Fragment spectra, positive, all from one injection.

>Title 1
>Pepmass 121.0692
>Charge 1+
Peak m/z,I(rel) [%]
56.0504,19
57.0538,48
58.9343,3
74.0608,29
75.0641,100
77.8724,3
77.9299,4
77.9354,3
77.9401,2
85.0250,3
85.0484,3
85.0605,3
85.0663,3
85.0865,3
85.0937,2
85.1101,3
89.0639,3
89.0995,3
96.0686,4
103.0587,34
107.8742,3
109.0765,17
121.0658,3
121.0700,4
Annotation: Ion formula C4H10NO3+; adduct and structure open. What was isolated is the M+1 isotope of that ion. Observed at 10.8 min.

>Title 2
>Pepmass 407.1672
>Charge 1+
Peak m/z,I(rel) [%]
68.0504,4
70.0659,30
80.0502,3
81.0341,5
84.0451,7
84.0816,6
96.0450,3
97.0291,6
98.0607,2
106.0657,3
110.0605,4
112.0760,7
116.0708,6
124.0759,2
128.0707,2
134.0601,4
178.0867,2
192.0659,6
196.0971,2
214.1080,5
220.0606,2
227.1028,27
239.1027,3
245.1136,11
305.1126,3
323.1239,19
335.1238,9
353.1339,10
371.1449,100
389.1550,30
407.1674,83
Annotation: Ion C16H27N2O10+, likely [M+H]+ of C16H26N2O10; structure open. Observed at 10.8 min.
Peaks:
407.1674: precursor
389.1550: C16H25N2O9+ (loss of H2O)
371.1449: C16H23N2O8+ (loss of 2 H2O)
353.1339: C16H21N2O7+ (loss of 3 H2O)
335.1238: C16H19N2O6+ (loss of H8O4)
323.1239: C15H19N2O6+ (loss of CH8O4)
245.1136: C10H17N2O5+ (loss of C6H10O5)
227.1028: C10H15N2O4+ (loss of C6H12O6)
214.1080: C10H16NO4+ (loss of C6H11NO6)
192.0659: C10H10NO3+
134.0601: C8H8NO+
116.0708: C5H10NO2+
112.0760: C6H10NO+
97.0291: C5H5O2+
84.0816: C5H10N+
84.0451: C4H6NO+
81.0341: C5H5O+
70.0659: C4H8N+
68.0504: C4H6N+
Possible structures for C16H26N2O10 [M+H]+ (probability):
O=C(O)CCC(NC(=O)C1CCCN1CC(=O)C(O)C(O)C(O)CO)C(=O)O (in silico) 9%
O=C(O)CCC(NC(=O)C1CCCN1CC1(O)OC(CO)C(O)C1O)C(=O)O (in silico) 6%
C=CC(=CNC(=O)C(O)CC(NC1(CO)OCC(O)C(O)C1O)C(=O)O)CO 3%
not listed 82%

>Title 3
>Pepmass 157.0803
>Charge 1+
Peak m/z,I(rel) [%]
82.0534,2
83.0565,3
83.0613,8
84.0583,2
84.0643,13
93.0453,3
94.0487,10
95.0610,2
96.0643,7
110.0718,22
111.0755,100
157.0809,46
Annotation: Ion formula C6H10N3O2+; adduct and structure open. What was isolated is the M+1 isotope of that ion. Observed at 10.9 min.

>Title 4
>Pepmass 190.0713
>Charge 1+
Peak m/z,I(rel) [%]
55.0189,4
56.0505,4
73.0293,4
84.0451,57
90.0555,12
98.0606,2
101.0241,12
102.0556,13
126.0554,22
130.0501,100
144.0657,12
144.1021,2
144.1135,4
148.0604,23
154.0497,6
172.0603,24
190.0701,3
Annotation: Likely N-acetyl-dl-glutamic acid, CC(=O)NC(CCC(=O)O)C(=O)O (C7H11NO5, [M+H]+). Observed at 11.2 min.
Peaks:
190.0701: precursor
172.0603: C7H10NO4+ (loss of H2O)
154.0497: C7H8NO3+ (loss of 2 H2O)
148.0604: C5H10NO4+ (loss of C2H2O)
144.0657: C6H10NO3+ (loss of CH2O2)
130.0501: C5H8NO3+ (loss of C2H4O2)
126.0554: C6H8NO2+ (loss of CH2O2 + H2O)
102.0556: C4H8NO2+ (loss of C3H4O3)
101.0241: C4H5O3+ (loss of C3H7NO2)
90.0555: C3H8NO2+ (loss of C4H4O3)
84.0451: C4H6NO+ (loss of C3H6O4)
73.0293: C3H5O2+ (loss of C4H7NO3)
Possible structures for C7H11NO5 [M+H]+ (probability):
N-acetyl-dl-glutamic acid, CC(=O)NC(CCC(=O)O)C(=O)O 83%
not listed 17%

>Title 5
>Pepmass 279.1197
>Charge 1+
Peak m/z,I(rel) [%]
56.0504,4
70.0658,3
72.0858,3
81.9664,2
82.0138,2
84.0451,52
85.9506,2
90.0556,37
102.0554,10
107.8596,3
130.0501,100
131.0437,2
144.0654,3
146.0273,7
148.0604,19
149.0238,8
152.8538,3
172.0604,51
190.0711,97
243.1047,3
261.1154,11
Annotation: Ion formula probably C10H19N2O7+. Class: Carboxylic acids and derivatives. The spectrum may be mixed. Observed at 11.4 min.
Peaks:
190.0711: C7H12NO5+ (loss of C3H7NO2)
172.0604: C7H10NO4+ (loss of C3H9NO3)
149.0238: C8H5O3+ (loss of C2H14N2O4)
148.0604: C5H10NO4+ (loss of C5H9NO3)
130.0501: C5H8NO3+ (loss of C5H11NO4)
102.0554: C4H8NO2+ (loss of C6H11NO5)
90.0556: C3H8NO2+ (loss of C7H11NO5)
84.0451: C4H6NO+ (loss of C6H13NO6)

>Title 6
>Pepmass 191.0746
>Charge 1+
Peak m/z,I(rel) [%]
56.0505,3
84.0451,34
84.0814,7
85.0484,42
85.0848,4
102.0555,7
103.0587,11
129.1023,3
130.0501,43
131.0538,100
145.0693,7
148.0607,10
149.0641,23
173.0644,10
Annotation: Ion formula C7H12NO5+; adduct and structure open. What was isolated is the M+1 isotope of that ion. Observed at 11.4 min.

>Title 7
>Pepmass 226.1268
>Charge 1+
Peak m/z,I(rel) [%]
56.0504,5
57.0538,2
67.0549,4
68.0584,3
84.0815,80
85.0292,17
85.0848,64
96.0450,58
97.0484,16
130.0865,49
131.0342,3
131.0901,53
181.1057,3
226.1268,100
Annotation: Ion C11H17N2O3+, likely [M+H]+ of C11H16N2O3; structure open. What was isolated is the M+1 isotope of that ion. Observed at 11.5 min.

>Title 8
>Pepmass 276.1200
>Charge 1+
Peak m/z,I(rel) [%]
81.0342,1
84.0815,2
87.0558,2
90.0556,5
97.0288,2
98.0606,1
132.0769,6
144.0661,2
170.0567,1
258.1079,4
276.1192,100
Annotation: Ion formula probably C10H18N3O6+. Observed at 11.7 min.
Peaks:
276.1192: precursor
258.1079: C10H16N3O5+ (loss of H2O)
170.0567: C6H8N3O3+ (loss of C4H10O3)
144.0661: C6H10NO3+ (loss of C4H8N2O3)
132.0769: C4H10N3O2+ (loss of C6H8O4)
98.0606: C5H8NO+ (loss of C5H10N2O5)
97.0288: C5H5O2+ (loss of C5H13N3O4)
90.0556: C3H8NO2+ (loss of C7H10N2O4)
87.0558: C3H7N2O+ (loss of C7H11NO5)
84.0815: C5H10N+ (loss of C5H8N2O6)
81.0342: C5H5O+ (loss of C5H13N3O5)

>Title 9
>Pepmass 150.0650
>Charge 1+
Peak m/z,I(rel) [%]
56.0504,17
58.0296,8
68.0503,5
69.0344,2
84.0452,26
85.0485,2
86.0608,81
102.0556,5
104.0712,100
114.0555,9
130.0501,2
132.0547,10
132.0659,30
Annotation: Fragments with one fitting formula: 104.0712 C4H10NO2+, 102.0556 C4H8NO2+, 86.0608 C4H8NO+, 84.0452 C4H6NO+, 58.0296 C2H4NO+, 56.0504 C3H6N+. Commonly read as 84.0452 (glutamate or glutamine fragment), though other structures fit. The spectrum may be mixed. Observed at 11.7 min.

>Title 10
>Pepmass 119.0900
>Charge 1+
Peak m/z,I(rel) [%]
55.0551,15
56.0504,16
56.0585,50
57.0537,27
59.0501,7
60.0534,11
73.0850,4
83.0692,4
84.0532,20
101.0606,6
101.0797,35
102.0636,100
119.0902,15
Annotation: Ion formula probably C5H12NO2+. What was isolated is the M+1 isotope of that ion. Observed at 11.7 min.

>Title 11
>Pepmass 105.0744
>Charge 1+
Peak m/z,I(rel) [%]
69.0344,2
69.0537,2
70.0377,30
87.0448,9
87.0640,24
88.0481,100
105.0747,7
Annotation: Precursor loses NH3 to 88.0481, H2O to 87.0640, H2O + NH3 to 70.0377. Observed at 11.8 min.

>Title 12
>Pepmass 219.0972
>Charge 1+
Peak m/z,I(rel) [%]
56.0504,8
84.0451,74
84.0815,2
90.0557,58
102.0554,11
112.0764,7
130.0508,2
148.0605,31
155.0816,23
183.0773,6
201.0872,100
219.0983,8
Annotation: Tentatively r-glutamyl alanine, CC(NC(=O)C(N)CCC(=O)O)C(=O)O or a related isomer (C8H14N2O5, [M+H]+). Class: Carboxylic acids and derivatives. Observed at 12.0 min.
Peaks:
219.0983: precursor
201.0872: C8H13N2O4+ (loss of H2O)
183.0773: C8H11N2O3+ (loss of 2 H2O)
155.0816: C7H11N2O2+ (loss of CH2O2 + H2O)
148.0605: C5H10NO4+ (loss of C3H5NO)
112.0764: C6H10NO+ (loss of C2H5NO4)
102.0554: C4H8NO2+ (loss of C4H7NO3)
90.0557: C3H8NO2+ (loss of C5H7NO3)
84.0451: C4H6NO+ (loss of C4H9NO4)
56.0504: C3H6N+ (loss of C5H9NO5)
Possible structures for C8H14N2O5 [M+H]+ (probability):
r-glutamyl alanine, CC(NC(=O)C(N)CCC(=O)O)C(=O)O 67%
Alanine glutamate, CC(N)C(=O)NC(CCC(=O)O)C(=O)O 4%
not listed 29%

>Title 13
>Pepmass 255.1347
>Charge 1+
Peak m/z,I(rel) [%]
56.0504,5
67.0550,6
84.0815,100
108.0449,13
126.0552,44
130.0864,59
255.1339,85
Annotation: Ion C12H19N2O4+, likely [M+H]+ of C12H18N2O4; structure open. Observed at 12.1 min.
Peaks:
255.1339: precursor
130.0864: C6H12NO2+ (loss of C6H7NO2)
126.0552: C6H8NO2+ (loss of C6H11NO2)
108.0449: C6H6NO+ (loss of C6H13NO3)
84.0815: C5H10N+ (loss of C7H9NO4)
67.0550: C5H7+ (loss of C7H12N2O4)
56.0504: C3H6N+ (loss of C9H13NO4)
Possible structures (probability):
NC(CCCC[n+]1cc(O)cc(CO)c1)C(=O)O as [M]+ 12%
Pyridosine, Cc1cc(=O)c(O)cn1CCCCC(N)C(=O)O as [M+H]+ 10%
Cc1c(O)c(=O)ccn1CCCCC(N)C(=O)O as [M+H]+ 4%
not listed 74%

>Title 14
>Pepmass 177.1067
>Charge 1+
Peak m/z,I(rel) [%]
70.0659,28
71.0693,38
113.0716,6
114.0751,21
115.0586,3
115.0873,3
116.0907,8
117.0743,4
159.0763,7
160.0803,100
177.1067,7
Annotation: Ion formula C6H14N3O3+; adduct and structure open. What was isolated is the M+1 isotope of that ion. Observed at 12.3 min.

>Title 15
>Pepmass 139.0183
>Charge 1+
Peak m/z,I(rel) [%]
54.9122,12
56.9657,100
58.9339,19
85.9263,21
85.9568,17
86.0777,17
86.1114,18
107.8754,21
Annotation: Likely inorganic or metal-containing ion. Observed at 12.5 min.

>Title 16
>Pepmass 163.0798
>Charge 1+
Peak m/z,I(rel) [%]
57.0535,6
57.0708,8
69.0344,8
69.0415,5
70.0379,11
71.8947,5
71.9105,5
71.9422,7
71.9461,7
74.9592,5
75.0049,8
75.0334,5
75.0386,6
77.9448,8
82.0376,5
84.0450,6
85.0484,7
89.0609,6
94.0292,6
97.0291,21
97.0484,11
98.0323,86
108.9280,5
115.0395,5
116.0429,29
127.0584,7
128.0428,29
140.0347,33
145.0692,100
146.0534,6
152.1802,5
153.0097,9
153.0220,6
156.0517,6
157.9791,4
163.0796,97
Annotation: Ion formula C6H12NO4+; adduct and structure open. What was isolated is the M+1 isotope of that ion. Observed at 12.7 min.

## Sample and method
Organism: Homo sapiens
Instrument: Thermo Q Exactive HF hybrid Orbitrap
Study design: Global polar stool metabolomics in children at high risk of peanut allergy, comparing those who developed peanut allergy with those who stayed tolerant. Stool was sampled in infancy and again in mid-childhood from the same children.
This injection: material: feces; time: infancy; clinical group: peanut allergic; allergic infant: Allergic infant; chromatography: HILIC; SeQuant ZIC-pHILIC (150 x 2.1 mm,5um)
Data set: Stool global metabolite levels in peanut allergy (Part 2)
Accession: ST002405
